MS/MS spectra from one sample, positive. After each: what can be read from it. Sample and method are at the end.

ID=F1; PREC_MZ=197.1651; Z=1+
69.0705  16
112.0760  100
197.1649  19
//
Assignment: [M+H]+ of C11H20N2O, probably di(piperidin-1-yl)methanone, O=C(N1CCCCC1)N1CCCCC1. Confidence 0.75. Retention time: 538 s.
Peak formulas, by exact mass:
197.1649 = precursor
112.0760 = C6H10NO+ (piece *C(=O)N1CCCCC1)
69.0705 = C5H9+
Ranked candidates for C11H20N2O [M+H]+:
di(piperidin-1-yl)methanone, O=C(N1CCCCC1)N1CCCCC1 (0.75)
not listed (0.25)

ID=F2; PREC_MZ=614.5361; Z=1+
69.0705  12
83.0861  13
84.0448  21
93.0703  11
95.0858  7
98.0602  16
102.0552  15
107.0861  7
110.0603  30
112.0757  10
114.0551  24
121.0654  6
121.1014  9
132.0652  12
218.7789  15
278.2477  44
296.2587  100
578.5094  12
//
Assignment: A weak lead: Cer 36:1;O5, C36H71NO6, [M+H]+. Confidence 0.81. Retention time: 715 s.
Peak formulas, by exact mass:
296.2587 = C18H34NO2+
278.2477 = C18H32NO+
132.0652 = C5H10NO3+
121.1014 = C9H13+
121.0654 = C8H9O+
114.0551 = C5H8NO2+
112.0757 = C6H10NO+
110.0603 = C6H8NO+
107.0861 = C8H11+
102.0552 = C4H8NO2+
98.0602 = C5H8NO+
95.0858 = C7H11+
93.0703 = C7H9+
84.0448 = C4H6NO+
83.0861 = C6H11+
69.0705 = C5H9+

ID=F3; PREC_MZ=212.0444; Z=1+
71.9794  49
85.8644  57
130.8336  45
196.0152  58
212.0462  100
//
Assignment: Reads as inorganic or metal-containing ion. Confidence 0.65. Retention time: 6 s.

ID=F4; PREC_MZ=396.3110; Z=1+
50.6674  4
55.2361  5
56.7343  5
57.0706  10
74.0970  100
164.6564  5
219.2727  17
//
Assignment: The ion is C23H42NO4+. Confidence 0.95. Retention time: 664 s.
Peak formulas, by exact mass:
74.0970 = C4H12N+
57.0706 = C4H9+

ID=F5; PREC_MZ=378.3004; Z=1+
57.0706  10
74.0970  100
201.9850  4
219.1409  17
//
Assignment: Best ion formula, uncertain: C23H40NO3+. Confidence 0.86. Retention time: 715 s.
Peak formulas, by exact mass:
74.0970 = C4H12N+
57.0706 = C4H9+

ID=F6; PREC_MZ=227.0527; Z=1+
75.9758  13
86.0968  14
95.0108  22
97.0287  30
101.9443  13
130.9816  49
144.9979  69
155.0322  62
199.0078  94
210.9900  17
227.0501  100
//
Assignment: Precursor loses C5H8O4 to 95.0108. By mass alone: 97.0287 C5H5O2+. No confident formula. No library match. Retention time: 72 s.

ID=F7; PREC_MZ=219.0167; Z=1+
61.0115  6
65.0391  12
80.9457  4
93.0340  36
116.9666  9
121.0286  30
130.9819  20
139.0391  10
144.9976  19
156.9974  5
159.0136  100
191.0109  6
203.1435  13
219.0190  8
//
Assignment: By mass alone: 139.0391 C7H7O3+, 65.0391 C5H5+. No confident formula. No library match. Retention time: 62 s.

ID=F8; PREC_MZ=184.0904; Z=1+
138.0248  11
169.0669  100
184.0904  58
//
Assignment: Ion C8H14N3S+, likely [M+H]+ of C8H13N3S; structure open. Confidence 0.88. Retention time: 58 s.
Peak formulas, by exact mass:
184.0904 = precursor
169.0669 = C7H11N3S+•
138.0248 = C6H6N2S+•

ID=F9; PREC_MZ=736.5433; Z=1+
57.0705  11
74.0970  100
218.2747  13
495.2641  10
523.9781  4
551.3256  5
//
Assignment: By mass alone: 74.0970 C4H12N+, 57.0705 C4H9+. No confident formula. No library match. Retention time: 731 s.

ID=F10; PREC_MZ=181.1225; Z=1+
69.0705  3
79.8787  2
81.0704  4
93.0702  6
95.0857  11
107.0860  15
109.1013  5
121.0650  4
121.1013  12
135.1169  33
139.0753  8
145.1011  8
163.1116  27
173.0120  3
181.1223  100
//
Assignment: [M+H]+ of C11H16O2, probably Dihydroactinidiolide, CC1(C)CCCC2(C)OC(=O)C=C12. Class: Benzofurans. Confidence 0.83. Retention time: 539 s.
Peak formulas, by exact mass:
181.1223 = precursor
163.1116 = C11H15O+ loss of H2O
145.1011 = C11H13+ loss of 2 H2O
139.0753 = C8H11O2+ loss of C3H6
135.1169 = C10H15+ loss of CH2O2
121.1013 = C9H13+ loss of C2H4O2
121.0650 = C8H9O+ loss of C3H8O
109.1013 = C8H13+ loss of C3H4O2
107.0860 = C8H11+ loss of C3H6O2
95.0857 = C7H11+ loss of C4H6O2
93.0702 = C7H9+ loss of C4H8O2
81.0704 = C6H9+
69.0705 = C5H9+
Ranked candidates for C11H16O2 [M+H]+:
Dihydroactinidiolide, CC1(C)CCCC2(C)OC(=O)C=C12 (0.83)
not listed (0.17)

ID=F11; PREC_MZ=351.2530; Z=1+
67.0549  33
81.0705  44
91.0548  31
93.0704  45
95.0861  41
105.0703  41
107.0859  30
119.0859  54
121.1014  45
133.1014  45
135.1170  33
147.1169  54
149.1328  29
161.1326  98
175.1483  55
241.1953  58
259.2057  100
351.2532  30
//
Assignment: Probably MG 18:4, C21H34O4, as [M+H]+. Confidence 0.71. Retention time: 662 s.
Peak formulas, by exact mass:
351.2532 = precursor
259.2057 = C18H27O+ loss of C3H8O3
241.1953 = C18H25+
175.1483 = C13H19+
161.1326 = C12H17+
149.1328 = C11H17+
147.1169 = C11H15+
135.1170 = C10H15+
133.1014 = C10H13+
121.1014 = C9H13+
119.0859 = C9H11+
107.0859 = C8H11+
105.0703 = C8H9+
95.0861 = C7H11+
93.0704 = C7H9+
91.0548 = C7H7+
81.0705 = C6H9+
67.0549 = C5H7+

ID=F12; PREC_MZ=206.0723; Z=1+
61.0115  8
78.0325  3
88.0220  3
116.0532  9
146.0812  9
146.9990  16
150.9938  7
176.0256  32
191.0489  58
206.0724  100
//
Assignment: Ion C8H13N3NaS+, likely [M+Na]+ of C8H13N3S; structure open. This ion alone may not settle the call. Confidence 0.82. Retention time: 57 s.
Peak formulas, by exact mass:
206.0724 = precursor
191.0489 = C7H10N3NaS+•
176.0256 = C6H7N3NaS+ loss of C2H6
146.9990 = C5H4N2NaS+ loss of C3H9N
116.0532 = C5H10NS+ loss of C3H3N2Na
88.0220 = C3H6NS+
78.0325 = C3H5NNa+
61.0115 = C2H5S+

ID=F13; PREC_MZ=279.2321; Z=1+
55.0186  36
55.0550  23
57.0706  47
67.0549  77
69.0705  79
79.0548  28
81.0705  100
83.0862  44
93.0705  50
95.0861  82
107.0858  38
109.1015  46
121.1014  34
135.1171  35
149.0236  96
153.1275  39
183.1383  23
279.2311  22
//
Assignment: A weak lead: FA 18:2;O, C18H32O3, [M+H-H2O]+. Confidence 0.54. Retention time: 718 s.
Peak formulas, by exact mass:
279.2311 = precursor
183.1383 = C11H19O2+ loss of C7H12
153.1275 = C10H17O+
135.1171 = C10H15+
121.1014 = C9H13+
109.1015 = C8H13+
107.0858 = C8H11+
95.0861 = C7H11+
93.0705 = C7H9+
83.0862 = C6H11+
81.0705 = C6H9+
79.0548 = C6H7+
69.0705 = C5H9+
67.0549 = C5H7+
57.0706 = C4H9+
55.0550 = C4H7+
55.0186 = C3H3O+

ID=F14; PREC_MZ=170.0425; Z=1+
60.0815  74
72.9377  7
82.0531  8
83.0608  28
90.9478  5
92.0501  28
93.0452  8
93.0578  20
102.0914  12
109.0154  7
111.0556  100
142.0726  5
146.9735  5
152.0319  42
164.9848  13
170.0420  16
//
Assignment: The ion is C5H9NNaO4+. Possibly formed in the source. Retention time: 56 s.

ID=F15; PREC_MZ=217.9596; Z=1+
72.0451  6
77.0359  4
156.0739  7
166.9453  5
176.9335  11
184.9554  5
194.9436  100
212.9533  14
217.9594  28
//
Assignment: Reads as inorganic or metal-containing ion. Confidence 0.80. Retention time: 310 s.

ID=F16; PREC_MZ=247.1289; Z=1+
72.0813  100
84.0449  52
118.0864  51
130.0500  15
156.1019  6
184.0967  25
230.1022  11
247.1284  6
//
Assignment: [M+H]+ of C10H18N2O5, probably gamma-glutamylvaline, CC(C)C(NC(=O)CCC(N)C(=O)O)C(=O)O. Class: Carboxylic acids and derivatives. Confidence 0.71. Retention time: 79 s.
Peak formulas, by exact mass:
247.1284 = precursor
230.1022 = C10H16NO5+ loss of NH3
184.0967 = C9H14NO3+ loss of CH5NO2
156.1019 = C8H14NO2+ loss of C2H5NO3
130.0500 = C5H8NO3+ (piece *C(=O)CCC(N)C(=O)O)
118.0864 = C5H12NO2+ (piece *NC(C(=O)O)C(C)C)
84.0449 = C4H6NO+
72.0813 = C4H10N+ valine immonium
Ranked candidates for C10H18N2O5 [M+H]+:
gamma-glutamylvaline, CC(C)C(NC(=O)CCC(N)C(=O)O)C(=O)O (0.71)
2-amino-5-[[(1S)-1-carboxybutyl]amino]-5-oxopentanoic acid, CCCC(NC(=O)CCC(N)C(=O)O)C(=O)O (0.04)
not listed (0.25)

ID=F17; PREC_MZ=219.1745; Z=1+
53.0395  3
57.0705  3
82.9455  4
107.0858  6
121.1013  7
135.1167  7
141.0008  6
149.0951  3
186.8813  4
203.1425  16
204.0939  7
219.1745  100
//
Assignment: The ion is C15H23O+. Retention time: 718 s.

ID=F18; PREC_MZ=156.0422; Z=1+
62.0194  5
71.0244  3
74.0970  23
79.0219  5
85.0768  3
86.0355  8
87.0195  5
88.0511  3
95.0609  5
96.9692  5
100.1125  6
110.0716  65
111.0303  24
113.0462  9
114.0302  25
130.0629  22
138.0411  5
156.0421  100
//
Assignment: By mass alone: 71.0244 C2H3N2O+. No confident formula. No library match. Retention time: 57 s.

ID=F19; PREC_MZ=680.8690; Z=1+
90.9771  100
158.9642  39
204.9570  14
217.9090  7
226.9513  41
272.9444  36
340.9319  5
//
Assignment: Reads as inorganic or metal-containing ion. Confidence 0.80. Retention time: 52 s.

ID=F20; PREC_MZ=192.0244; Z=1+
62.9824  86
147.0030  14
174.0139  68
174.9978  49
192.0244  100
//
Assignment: Precursor loses NH3 to 174.9978, H2O to 174.0139, CH3NO to 147.0030, C5H7NO3 to 62.9824. No confident formula. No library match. Retention time: 56 s.

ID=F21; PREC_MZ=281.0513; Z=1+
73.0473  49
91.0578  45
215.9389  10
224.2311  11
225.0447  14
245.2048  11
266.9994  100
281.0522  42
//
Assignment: Reads as siloxane background ion. Confidence 0.95. Retention time: 409 s.

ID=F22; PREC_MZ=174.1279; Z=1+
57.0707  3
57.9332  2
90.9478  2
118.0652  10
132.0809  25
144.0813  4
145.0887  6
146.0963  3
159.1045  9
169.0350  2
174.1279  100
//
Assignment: [M+H]+ of C12H15N, probably 2,2,4-Trimethyl-1,2-dihydroquinoline, CC1=CC(C)(C)Nc2ccccc21. Class: Quinolines and derivatives. Confidence 0.85. Retention time: 649 s.
Peak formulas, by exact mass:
174.1279 = precursor
159.1045 = C11H13N+•
146.0963 = C10H12N+ loss of C2H4
145.0887 = C10H11N+•
144.0813 = C10H10N+ loss of C2H6
132.0809 = C9H10N+ loss of C3H6
118.0652 = C8H8N+ loss of C4H8
57.0707 = C4H9+
Ranked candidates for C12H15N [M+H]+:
2,2,4-Trimethyl-1,2-dihydroquinoline, CC1=CC(C)(C)Nc2ccccc21 (0.85)
not listed (0.15)

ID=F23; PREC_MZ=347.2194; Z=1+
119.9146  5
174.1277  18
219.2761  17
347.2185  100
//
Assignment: Best ion formula, uncertain: C19H32NaO4+. This ion alone may not settle the call. Retention time: 700 s.

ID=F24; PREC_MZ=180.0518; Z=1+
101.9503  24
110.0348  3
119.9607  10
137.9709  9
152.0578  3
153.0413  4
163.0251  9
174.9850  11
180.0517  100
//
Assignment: The ion is C6H6N5O2+. Retention time: 76 s.

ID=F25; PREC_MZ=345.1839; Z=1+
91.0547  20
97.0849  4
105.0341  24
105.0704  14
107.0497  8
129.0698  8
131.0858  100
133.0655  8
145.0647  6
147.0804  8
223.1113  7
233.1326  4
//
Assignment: Best ion formula, uncertain: C24H25O2+. Confidence 0.84. Retention time: 711 s.
Peak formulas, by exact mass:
233.1326 = C18H17+
147.0804 = C10H11O+
145.0647 = C10H9O+
133.0655 = C9H9O+
131.0858 = C10H11+
129.0698 = C10H9+
107.0497 = C7H7O+
105.0704 = C8H9+
105.0341 = C7H5O+
91.0547 = C7H7+

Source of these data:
Source: Oscillatoria acuminata PCC 6304
MS platform: Q Exactive HF
Preparation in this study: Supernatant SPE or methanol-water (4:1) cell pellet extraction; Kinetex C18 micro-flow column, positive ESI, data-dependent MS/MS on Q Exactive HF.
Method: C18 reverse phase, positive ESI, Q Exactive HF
Extract: methanol-water (4:1)
Material: cell pellet
Title: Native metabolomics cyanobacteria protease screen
